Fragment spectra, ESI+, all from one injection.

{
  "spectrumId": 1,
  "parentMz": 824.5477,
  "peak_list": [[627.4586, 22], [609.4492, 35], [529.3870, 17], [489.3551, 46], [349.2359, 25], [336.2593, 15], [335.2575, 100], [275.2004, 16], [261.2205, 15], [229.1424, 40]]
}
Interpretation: No annotation. Elutes at 667 s.

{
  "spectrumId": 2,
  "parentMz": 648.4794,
  "peak_list": [[173.1313, 61, "C13H17+"], [161.1322, 46], [159.1172, 100], [147.1171, 52], [145.1007, 58], [133.0993, 45], [119.0850, 56, "C9H11+"], [107.0848, 67, "C8H11+"], [93.0684, 50], [81.0704, 65, "C6H9+"]]
}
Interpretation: Best ion formula, uncertain: C38H66NO7+. Estimated probability 0.54. Elutes at 668 s.

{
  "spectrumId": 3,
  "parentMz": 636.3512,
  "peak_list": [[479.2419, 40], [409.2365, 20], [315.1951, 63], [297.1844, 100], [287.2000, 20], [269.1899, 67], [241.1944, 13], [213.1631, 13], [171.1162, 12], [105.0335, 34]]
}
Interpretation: Fragments with one fitting formula: 171.1162 C13H15+. Elutes at 676 s.

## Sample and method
Source given for the study: eudicotyledons
MS platform: Maxis II q-TOF
Preparation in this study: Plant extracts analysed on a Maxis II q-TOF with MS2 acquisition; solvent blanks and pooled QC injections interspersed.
Study: Various plant parts
Accession: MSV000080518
